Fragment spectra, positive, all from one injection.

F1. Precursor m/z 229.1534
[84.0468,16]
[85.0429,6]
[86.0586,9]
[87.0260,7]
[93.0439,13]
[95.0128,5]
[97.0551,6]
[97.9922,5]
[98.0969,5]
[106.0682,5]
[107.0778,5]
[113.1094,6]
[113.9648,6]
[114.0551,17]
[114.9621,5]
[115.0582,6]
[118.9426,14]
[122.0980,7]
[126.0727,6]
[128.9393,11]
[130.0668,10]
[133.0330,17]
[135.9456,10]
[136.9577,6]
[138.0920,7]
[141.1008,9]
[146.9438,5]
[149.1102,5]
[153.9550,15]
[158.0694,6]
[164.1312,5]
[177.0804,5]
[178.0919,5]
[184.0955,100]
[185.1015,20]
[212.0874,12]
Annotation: Mass differences fit C2H7N to 184.0955. Low-mass fragments fit 138.0920 C8H12NO+, 114.0551 C5H8NO2+. No confident formula. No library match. Retention time: 1.4 min.

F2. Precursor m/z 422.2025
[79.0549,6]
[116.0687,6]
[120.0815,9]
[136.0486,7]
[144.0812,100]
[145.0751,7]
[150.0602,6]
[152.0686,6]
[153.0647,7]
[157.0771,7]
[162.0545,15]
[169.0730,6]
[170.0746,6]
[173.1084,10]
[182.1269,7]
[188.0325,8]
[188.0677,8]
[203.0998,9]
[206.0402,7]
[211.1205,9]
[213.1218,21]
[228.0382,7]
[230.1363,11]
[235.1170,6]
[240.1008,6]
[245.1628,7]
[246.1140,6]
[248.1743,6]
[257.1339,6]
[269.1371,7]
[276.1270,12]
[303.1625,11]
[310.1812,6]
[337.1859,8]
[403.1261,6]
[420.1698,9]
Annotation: Low-mass fragments fit 145.0751 C9H9N2+, 144.0812 C10H10N+, 120.0815 C8H10N+, 79.0549 C6H7+. No confident formula. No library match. Retention time: 2.8 min.

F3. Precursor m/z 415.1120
[136.0617,42]
[137.0651,4]
[162.0190,3]
[162.0539,100] "C9H8NO2+"
[163.0553,9]
[190.0502,18] "C10H8NO3+"
[208.0591,8] "C10H10NO4+"
[263.0871,3]
[281.1029,3]
Annotation: Ion C20H19N2O8+, likely [2M+H]+ of C10H9NO4; structure open. Another ion of the same compound would help confirm this. Retention time: 2.8 min.

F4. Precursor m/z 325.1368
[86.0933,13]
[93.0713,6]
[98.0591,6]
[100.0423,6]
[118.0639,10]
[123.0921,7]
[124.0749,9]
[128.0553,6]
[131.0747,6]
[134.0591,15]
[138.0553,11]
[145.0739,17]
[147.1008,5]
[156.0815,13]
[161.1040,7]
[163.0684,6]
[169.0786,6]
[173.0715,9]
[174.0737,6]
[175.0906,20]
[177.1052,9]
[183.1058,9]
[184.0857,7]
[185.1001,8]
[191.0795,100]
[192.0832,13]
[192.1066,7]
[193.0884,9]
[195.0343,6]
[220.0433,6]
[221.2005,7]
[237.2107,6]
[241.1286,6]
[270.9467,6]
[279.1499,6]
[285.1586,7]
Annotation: Mass differences fit C6H12O6 to 145.0739. Low-mass fragments fit 156.0815 C11H10N+, 138.0553 C7H8NO2+, 123.0921 C7H11N2+. No confident formula. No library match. Retention time: 3.1 min.

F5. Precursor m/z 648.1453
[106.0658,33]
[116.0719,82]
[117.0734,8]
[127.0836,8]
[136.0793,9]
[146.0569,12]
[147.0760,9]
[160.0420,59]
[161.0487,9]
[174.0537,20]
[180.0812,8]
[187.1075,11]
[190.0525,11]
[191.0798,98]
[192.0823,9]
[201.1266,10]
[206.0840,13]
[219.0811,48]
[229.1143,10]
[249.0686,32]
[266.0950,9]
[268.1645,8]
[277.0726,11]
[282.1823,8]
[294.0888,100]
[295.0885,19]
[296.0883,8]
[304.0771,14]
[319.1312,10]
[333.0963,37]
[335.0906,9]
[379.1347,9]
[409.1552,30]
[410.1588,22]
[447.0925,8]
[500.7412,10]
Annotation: Low-mass fragments fit 147.0760 C5H11N2O3+, 106.0658 C7H8N+. No confident formula. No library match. Retention time: 3.5 min.

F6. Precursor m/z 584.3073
[116.0696,19] "C5H10NO2+"
[133.0751,8] "C8H9N2+"
[147.0507,9]
[162.0589,6]
[163.0873,6] "C9H11N2O+"
[177.0557,13]
[181.0971,100] "C9H13N2O2+"
[184.0717,17] "C7H10N3O3+"
[207.0680,8]
[208.0626,8]
[232.1438,28] "C13H18N3O+"
[260.1402,39]
[261.1524,8]
[263.1395,19] "C14H19N2O3+"
[276.1704,44] "C15H22N3O2+"
[277.1714,9]
[278.1826,9] "C10H24N5O4+"
[294.1830,34]
[295.1873,10]
[304.1664,22]
[305.1667,7]
[306.1854,6] "C21H24NO+"
[310.1531,8] "C18H20N3O2+"
[322.1818,14]
[356.1599,13] "C19H22N3O4+"
[363.2135,9] "C16H31N2O7+"
[379.2218,6] "C20H31N2O5+"
[395.2391,13]
[407.2052,18]
[408.2119,8] "C20H30N3O6+ (loss of C10H12N2O)"
[423.2341,14] "C21H33N3O6+•"
[442.2597,6]
[451.2387,30] "C28H29N5O+•"
[469.2438,18] "C25H33N4O5+ (loss of C5H9NO2)"
[566.3001,14] "C30H40N5O6+ (loss of H2O)"
[584.3118,12] "C30H42N5O7+ (precursor)"
Annotation: Tentative composition C30H42N5O7+. Retention time: 3.9 min.

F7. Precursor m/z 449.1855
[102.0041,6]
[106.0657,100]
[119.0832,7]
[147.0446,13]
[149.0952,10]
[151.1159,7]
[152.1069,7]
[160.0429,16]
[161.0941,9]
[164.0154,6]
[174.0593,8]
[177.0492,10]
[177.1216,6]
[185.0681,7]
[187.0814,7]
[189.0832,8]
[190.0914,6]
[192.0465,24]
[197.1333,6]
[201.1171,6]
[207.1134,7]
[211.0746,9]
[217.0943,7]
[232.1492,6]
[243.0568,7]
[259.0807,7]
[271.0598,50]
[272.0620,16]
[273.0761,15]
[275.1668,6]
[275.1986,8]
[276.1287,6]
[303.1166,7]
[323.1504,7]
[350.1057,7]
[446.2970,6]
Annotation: Low-mass fragments fit 106.0657 C7H8N+. No confident formula. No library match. Retention time: 4.0 min.

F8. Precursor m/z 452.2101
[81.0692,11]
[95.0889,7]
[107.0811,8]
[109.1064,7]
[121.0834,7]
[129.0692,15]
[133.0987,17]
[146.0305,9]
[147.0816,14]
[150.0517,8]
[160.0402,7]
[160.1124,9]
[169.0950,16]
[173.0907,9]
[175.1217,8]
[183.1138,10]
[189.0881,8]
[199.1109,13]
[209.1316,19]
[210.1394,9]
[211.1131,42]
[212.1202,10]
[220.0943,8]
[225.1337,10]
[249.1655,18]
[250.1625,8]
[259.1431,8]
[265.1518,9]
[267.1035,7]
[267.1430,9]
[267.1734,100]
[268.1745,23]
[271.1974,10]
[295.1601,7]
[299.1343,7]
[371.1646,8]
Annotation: Low-mass fragments fit 160.1124 C11H14N+, 129.0692 C10H9+, 107.0811 C3H11N2O2+, 81.0692 C6H9+. No confident formula. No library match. Retention time: 4.0 min.

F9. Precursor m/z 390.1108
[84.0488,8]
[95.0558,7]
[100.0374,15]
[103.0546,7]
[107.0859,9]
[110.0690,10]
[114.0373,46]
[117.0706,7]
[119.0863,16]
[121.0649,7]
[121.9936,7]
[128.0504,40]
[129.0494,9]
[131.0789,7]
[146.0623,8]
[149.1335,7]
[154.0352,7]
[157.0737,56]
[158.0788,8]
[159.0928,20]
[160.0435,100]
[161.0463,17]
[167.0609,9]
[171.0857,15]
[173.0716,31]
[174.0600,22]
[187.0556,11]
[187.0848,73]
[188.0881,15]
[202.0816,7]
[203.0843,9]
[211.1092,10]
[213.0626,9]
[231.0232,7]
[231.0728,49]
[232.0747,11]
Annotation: Low-mass fragments fit 121.0649 C8H9O+, 119.0863 C9H11+, 117.0706 C9H9+, 107.0859 C8H11+, 103.0546 C8H7+. No confident formula. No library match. Retention time: 4.1 min.

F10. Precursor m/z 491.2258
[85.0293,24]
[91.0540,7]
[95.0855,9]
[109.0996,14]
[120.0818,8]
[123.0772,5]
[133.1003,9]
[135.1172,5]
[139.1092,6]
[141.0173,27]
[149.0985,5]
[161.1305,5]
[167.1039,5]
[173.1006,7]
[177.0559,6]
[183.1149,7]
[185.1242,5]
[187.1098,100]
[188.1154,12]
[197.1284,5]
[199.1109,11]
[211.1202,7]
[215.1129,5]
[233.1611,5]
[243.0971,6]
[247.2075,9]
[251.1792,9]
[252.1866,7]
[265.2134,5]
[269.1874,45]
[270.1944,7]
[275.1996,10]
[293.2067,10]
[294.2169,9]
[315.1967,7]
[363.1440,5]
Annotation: Ion formula C26H35O9+; adduct and structure open. Retention time: 4.4 min.

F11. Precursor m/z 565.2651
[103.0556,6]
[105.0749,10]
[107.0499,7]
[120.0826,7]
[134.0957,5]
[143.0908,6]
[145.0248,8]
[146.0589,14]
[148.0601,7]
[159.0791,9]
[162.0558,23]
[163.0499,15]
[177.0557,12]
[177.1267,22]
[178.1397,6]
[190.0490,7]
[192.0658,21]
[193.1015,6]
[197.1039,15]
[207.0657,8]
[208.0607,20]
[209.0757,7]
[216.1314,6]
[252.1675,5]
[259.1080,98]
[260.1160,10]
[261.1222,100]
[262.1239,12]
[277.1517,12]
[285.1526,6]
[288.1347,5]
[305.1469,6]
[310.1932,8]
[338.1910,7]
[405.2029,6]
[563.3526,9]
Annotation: Low-mass fragments fit 134.0957 C9H12N+, 107.0499 C7H7O+. No confident formula. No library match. Retention time: 4.5 min.

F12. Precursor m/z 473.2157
[85.0297,5]
[91.0572,6]
[93.0694,6] "C7H9+"
[113.0261,5]
[119.0892,4]
[131.0869,4]
[133.1016,5] "C10H13+"
[145.1012,15] "C11H13+"
[147.0841,5]
[147.1179,5]
[153.0861,5]
[154.0827,4]
[157.1009,8] "C12H13+"
[164.0637,5]
[177.0542,9] "C10H9O3+"
[181.0967,10]
[182.1153,4]
[183.1204,6]
[193.1038,4]
[195.1156,100] "C15H15+"
[196.1155,13]
[197.1242,5]
[209.1300,10]
[221.1339,5]
[227.1329,6]
[236.1543,10] "C18H20+•"
[237.1476,7] "C14H21O3+"
[249.1665,6]
[251.1785,58] "C19H23+"
[252.1799,4]
[282.1650,8]
[283.1662,5]
[297.1826,23] "C20H25O2+ (loss of C6H8O6)"
[298.1853,11]
[391.2191,5]
[435.2787,4]
Annotation: Tentative composition C26H33O8+. Retention time: 4.6 min.

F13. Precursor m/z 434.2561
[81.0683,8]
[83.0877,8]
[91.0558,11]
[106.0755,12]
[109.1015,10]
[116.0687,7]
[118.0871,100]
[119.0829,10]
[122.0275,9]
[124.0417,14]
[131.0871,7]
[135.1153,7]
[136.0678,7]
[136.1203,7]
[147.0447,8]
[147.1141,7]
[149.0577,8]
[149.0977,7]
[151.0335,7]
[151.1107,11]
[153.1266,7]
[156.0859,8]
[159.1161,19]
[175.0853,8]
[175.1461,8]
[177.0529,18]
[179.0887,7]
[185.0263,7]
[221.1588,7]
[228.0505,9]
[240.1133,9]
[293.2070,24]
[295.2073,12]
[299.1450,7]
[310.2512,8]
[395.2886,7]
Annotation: Low-mass fragments fit 159.1161 C12H15+, 118.0871 C5H12NO2+, 109.1015 C8H13+. No confident formula. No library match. Retention time: 4.7 min.

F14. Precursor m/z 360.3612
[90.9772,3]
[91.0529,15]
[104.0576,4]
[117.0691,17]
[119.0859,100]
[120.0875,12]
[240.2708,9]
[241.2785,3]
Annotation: Ranked ion formulas (unconfirmed): C25H46N+, score 0.58. If C25H46N+: peaks explained: 119.0859 C9H11+, 117.0691 C9H9+. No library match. Retention time: 11.4 min.

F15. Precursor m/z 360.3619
[91.0529,22]
[103.0589,5]
[104.0594,13]
[117.0692,15] "C9H9+"
[119.0851,100] "C9H11+"
[120.0886,15]
[178.1417,5]
[184.8819,5]
[221.0707,5]
[240.0911,5]
[240.2699,18]
[242.2595,5]
[256.1119,4]
[268.3008,7] "C18H38N+ (loss of C7H8)"
[360.3620,10] "C25H46N+ (precursor)"
Annotation: [M]+ of C25H46N; probably Cetalkonium, CCCCCCCCCCCCCCCC[N+](C)(C)Cc1ccccc1 or a near isomer. Class: Benzene and substituted derivatives. This scan alone may not settle the call. Retention time: 13.2 min.
Possible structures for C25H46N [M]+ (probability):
- 0.89 Cetalkonium, CCCCCCCCCCCCCCCC[N+](C)(C)Cc1ccccc1
- 0.11 other

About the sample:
Sample origin: Mus musculus
MS platform: maXis
Preparation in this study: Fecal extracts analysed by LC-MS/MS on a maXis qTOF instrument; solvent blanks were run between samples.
Treatment: antibiotics (ampicillin, vancomycin, neomycin, metronidazole) and bile acid gavage
Method: maXis qTOF, LC-MS/MS
Time: week 1
Material: feces
Data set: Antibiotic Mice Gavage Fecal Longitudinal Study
